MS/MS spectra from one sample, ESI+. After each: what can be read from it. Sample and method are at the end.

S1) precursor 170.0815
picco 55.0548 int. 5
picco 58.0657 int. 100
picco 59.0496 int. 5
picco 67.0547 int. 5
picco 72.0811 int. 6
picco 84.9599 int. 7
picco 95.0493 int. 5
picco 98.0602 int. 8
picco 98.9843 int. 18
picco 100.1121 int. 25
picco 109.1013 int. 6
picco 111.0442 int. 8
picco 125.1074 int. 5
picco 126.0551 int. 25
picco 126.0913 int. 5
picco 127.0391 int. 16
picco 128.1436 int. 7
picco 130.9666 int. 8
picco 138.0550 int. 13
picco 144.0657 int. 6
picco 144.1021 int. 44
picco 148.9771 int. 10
C8H12NO3+; most likely C8H11NO3 as [M+H]+. No structure assigned. This scan alone may not settle the call. Estimated probability 0.87. RT = 53 s.
Peaks:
  144.0657: C6H10NO3+
  138.0550: C7H8NO2+
  127.0391: C6H7O3+
  126.0913: C7H12NO+
  126.0551: C6H8NO2+
  111.0442: C6H7O2+
  98.0602: C5H8NO+
  95.0493: C6H7O+
  72.0811: C4H10N+
  67.0547: C5H7+
  59.0496: C3H7O+
  58.0657: C3H8N+
  55.0548: C4H7+

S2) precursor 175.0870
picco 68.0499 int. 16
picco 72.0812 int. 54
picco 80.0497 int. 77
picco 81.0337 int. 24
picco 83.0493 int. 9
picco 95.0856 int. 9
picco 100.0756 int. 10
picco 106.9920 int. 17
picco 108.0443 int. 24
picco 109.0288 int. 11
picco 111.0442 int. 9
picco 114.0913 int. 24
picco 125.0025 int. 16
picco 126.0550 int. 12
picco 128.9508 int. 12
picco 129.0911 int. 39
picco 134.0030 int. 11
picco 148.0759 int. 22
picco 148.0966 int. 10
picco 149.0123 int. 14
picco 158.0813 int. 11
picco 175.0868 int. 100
Best ion formula, uncertain: C10H11N2O+. RT = 54 s

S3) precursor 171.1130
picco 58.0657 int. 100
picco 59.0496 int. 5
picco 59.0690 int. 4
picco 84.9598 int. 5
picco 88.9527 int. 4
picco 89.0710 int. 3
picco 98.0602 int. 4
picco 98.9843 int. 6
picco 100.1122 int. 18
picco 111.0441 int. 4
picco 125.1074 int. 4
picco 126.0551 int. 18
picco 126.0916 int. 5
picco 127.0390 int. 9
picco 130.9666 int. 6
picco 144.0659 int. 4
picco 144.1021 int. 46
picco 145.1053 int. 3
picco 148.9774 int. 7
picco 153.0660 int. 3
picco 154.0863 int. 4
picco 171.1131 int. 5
C8H15N2O2+; most likely C8H14N2O2 as [M+H]+. No structure assigned. Estimated probability 0.81. RT = 54 s.
Peaks:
  171.1131: C8H15N2O2+ (precursor)
  144.1021: C7H14NO2+
  126.0916: C7H12NO+
  126.0551: C6H8NO2+
  125.1074: C7H13N2+
  100.1122: C6H14N+
  98.0602: C5H8NO+
  59.0496: C3H7O+
  58.0657: C3H8N+

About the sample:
Sample origin: Homo sapiens
MS platform: Q Exactive
Material: human milk
Accession: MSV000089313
